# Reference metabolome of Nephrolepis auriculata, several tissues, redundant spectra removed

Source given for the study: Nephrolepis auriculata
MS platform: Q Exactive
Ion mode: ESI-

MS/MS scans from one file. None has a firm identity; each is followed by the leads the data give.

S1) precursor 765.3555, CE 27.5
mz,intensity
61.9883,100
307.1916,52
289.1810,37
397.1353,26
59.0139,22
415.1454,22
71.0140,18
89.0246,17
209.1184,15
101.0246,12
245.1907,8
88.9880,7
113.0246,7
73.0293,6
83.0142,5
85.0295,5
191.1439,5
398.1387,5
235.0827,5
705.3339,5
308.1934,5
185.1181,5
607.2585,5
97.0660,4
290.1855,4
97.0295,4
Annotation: Best ion formula, uncertain: C35H57O18-.
Fragment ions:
- 59.0139: C2H3O2-
- 71.0140: C3H3O2-
- 73.0293: C3H5O2-
- 83.0142: C4H3O2-
- 85.0295: C4H5O2-
- 88.9880: C2HO4-
- 89.0246: C3H5O3-
- 97.0295: C5H5O2-
- 97.0660: C6H9O-
- 101.0246: C4H5O3-
- 113.0246: C5H5O3-
- 185.1181: C10H17O3-
- 191.1439: C13H19O-
- 209.1184: C12H17O3-
- 235.0827: C9H15O7-
- 289.1810: C18H25O3-
- 307.1916: C18H27O4-
- 397.1353: C15H25O12-

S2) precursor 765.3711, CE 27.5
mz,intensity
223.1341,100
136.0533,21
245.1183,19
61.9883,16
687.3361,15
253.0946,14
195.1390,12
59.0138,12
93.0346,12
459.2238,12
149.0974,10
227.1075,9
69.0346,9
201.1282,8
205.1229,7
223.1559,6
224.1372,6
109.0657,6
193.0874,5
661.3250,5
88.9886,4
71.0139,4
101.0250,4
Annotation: Small ions: 149.0974 C10H13O-, 93.0346 C6H5O-, 69.0346 C4H5O-, 59.0138 C2H3O2-. No formula scored well. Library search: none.

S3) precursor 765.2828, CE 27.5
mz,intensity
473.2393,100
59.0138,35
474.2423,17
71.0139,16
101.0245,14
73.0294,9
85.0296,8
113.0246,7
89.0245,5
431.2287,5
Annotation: Small ions: 113.0246 C5H5O3-, 101.0245 C4H5O3-, 89.0245 C3H5O3-, 85.0296 C4H5O2-, 73.0294 C3H5O2-, 71.0139 C3H3O2-, 59.0138 C2H3O2-. No formula scored well. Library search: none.

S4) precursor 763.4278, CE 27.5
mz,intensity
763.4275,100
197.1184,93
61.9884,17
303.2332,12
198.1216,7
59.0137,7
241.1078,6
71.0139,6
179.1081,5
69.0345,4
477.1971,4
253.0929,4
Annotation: Small ions: 71.0139 C3H3O2-, 59.0137 C2H3O2-. No formula scored well. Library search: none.

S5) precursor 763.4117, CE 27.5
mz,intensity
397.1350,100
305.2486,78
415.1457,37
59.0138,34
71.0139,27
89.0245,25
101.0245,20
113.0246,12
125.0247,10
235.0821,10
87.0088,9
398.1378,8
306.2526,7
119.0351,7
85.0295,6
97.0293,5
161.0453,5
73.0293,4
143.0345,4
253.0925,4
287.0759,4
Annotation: Small ions: 125.0247 C6H5O3-, 119.0351 C4H7O4-, 113.0246 C5H5O3-, 101.0245 C4H5O3-, 89.0245 C3H5O3-, 87.0088 C3H3O3-, 85.0295 C4H5O2-, 71.0139 C3H3O2-, 59.0138 C2H3O2-. Often a marker: 89.0245 (lactate); isomers are possible. No formula scored well. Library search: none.

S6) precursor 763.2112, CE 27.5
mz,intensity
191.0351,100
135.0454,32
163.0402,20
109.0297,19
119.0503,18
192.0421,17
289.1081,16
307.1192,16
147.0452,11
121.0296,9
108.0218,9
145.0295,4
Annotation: Small ions: 121.0296 C7H5O2-, 119.0503 C8H7O-, 109.0297 C6H5O2-. No formula scored well. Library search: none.

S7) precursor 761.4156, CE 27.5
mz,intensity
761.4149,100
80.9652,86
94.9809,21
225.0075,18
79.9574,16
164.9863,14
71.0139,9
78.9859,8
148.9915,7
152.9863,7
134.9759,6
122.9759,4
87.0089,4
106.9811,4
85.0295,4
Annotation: A weak lead: SQDG 29:3;O, C38H66O13S, [M-H]-.
Fragment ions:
- 71.0139: C3H3O2-
- 78.9859: CH3O2S-
- 80.9652: HO3S-
- 85.0295: C4H5O2-
- 87.0089: C3H3O3-
- 94.9809: CH3O3S-
- 106.9811: C2H3O3S-
- 122.9759: C2H3O4S-
- 134.9759: C3H3O4S-
- 148.9915: C4H5O4S-
- 152.9863: C3H5O5S-
- 164.9863: C4H5O5S-
- 225.0075: C6H9O7S-
- 761.4149: precursor

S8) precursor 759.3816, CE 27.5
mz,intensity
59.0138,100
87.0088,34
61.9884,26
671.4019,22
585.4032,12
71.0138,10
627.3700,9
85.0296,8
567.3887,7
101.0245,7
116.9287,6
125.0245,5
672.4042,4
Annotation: Small ions: 101.0245 C4H5O3-, 87.0088 C3H3O3-, 85.0296 C4H5O2-, 71.0138 C3H3O2-, 59.0138 C2H3O2-. No formula scored well. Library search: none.

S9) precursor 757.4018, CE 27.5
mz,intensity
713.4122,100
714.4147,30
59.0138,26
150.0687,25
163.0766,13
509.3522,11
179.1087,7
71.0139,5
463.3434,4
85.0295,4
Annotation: Best ion formula, uncertain: C38H61O15-.
Fragment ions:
- 59.0138: C2H3O2-
- 71.0139: C3H3O2-
- 85.0295: C4H5O2-
- 150.0687: C9H10O2-•
- 163.0766: C10H11O2-
- 179.1087: C11H15O2-
- 463.3434: C28H47O5-
- 713.4122: C37H61O13- (CO2 lost)

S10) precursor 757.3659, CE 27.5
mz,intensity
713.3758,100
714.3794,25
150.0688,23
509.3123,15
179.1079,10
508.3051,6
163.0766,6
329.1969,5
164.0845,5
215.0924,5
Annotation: Best ion formula, uncertain: C37H57O16-.
Fragment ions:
- 150.0688: C9H10O2-•
- 163.0766: C10H11O2-
- 179.1079: C11H15O2-
- 215.0924: C10H15O5-
- 509.3123: C28H45O8-
- 713.3758: C36H57O14- (CO2 lost)

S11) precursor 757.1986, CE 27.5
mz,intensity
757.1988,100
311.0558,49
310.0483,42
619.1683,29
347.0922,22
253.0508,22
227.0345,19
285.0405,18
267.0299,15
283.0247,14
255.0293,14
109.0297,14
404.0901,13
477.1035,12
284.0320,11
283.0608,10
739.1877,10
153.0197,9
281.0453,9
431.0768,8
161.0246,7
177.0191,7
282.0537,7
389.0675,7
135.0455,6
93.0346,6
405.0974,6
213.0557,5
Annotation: Ion C36H37O18-, likely [M-H]- of C36H38O18; structure open.
Fragment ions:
- 93.0346: C6H5O-
- 109.0297: C6H5O2-
- 135.0455: C8H7O2-
- 153.0197: C7H5O4-
- 161.0246: C9H5O3-
- 177.0191: C9H5O4-
- 213.0557: C13H9O3-
- 253.0508: C15H9O4-
- 282.0537: C16H10O5-•
- 285.0405: C15H9O6-
- 310.0483: C17H10O6-•
- 389.0675: C22H13O7-
- 619.1683: C29H31O15-
- 757.1988: precursor

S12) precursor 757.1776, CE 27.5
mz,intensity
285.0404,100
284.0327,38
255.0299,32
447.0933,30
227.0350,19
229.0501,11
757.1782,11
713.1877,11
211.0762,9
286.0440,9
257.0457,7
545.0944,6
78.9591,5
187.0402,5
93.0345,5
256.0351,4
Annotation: Ion C39H33O16-, likely [M-H]- of C39H34O16; structure open.
Fragment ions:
- 93.0345: C6H5O-
- 187.0402: C11H7O3-
- 211.0762: C14H11O2-
- 227.0350: C13H7O4-
- 257.0457: C14H9O5-
- 284.0327: C15H8O6-•
- 285.0404: C15H9O6-
- 545.0944: C25H21O14-
- 713.1877: C38H33O14- (CO2 lost)
- 757.1782: precursor

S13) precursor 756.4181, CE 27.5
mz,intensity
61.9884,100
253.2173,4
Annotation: Best ion formula, uncertain: C38H62NO14-.
Fragment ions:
- 253.2173: C16H29O2-

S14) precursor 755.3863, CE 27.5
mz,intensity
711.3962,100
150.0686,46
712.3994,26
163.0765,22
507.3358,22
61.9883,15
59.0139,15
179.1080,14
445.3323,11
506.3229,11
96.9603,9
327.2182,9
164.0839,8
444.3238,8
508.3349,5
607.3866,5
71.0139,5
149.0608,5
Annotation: Best ion formula, uncertain: C38H59O15-.
Fragment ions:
- 59.0139: C2H3O2-
- 71.0139: C3H3O2-
- 149.0608: C9H9O2-
- 150.0686: C9H10O2-•
- 163.0765: C10H11O2-
- 179.1080: C11H15O2-
- 327.2182: C18H31O5-
- 607.3866: C34H55O9-
- 711.3962: C37H59O13- (CO2 lost)

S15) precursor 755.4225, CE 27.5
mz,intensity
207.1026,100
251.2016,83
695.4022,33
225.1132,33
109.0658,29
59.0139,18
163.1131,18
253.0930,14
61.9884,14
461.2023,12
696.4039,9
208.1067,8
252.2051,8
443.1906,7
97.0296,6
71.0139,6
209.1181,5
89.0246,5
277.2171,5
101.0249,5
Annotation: Best ion formula, uncertain: C39H63O14-.
Fragment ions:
- 59.0139: C2H3O2-
- 71.0139: C3H3O2-
- 89.0246: C3H5O3-
- 97.0296: C5H5O2-
- 101.0249: C4H5O3-
- 109.0658: C7H9O-
- 163.1131: C11H15O-
- 207.1026: C12H15O3-
- 209.1181: C12H17O3-
- 225.1132: C12H17O4-
- 251.2016: C16H27O2-
- 253.0930: C9H17O8-
- 695.4022: C37H59O12- (C2H4O2 lost)

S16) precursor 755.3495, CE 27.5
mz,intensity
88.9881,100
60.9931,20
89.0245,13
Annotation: Small ions: 89.0245 C3H5O3-. Ranked ion formulas (unconfirmed): C50H47N2O5-, score 0.12. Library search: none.

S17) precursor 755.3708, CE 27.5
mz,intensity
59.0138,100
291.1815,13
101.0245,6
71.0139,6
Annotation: Best ion formula, uncertain: C34H59O18-.
Fragment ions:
- 59.0138: C2H3O2-
- 71.0139: C3H3O2-
- 101.0245: C4H5O3-
- 291.1815: C14H27O6-

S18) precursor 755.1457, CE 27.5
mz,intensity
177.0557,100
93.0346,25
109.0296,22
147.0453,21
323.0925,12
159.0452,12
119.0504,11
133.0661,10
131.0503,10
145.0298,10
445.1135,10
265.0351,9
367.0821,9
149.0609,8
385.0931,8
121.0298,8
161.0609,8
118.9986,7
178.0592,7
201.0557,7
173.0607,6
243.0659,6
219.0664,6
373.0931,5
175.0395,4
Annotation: Small ions: 133.0661 C9H9O-, 131.0503 C9H7O-, 109.0296 C6H5O2-, 93.0346 C6H5O-. Often a marker: 93.0346 (phenolate); isomers are possible. No formula scored well. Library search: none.

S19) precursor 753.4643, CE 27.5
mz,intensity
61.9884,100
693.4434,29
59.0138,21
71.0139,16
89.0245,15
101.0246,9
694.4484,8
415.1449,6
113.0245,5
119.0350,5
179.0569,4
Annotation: Small ions: 113.0245 C5H5O3-, 101.0246 C4H5O3-, 89.0245 C3H5O3-, 71.0139 C3H3O2-, 59.0138 C2H3O2-. No formula scored well. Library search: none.
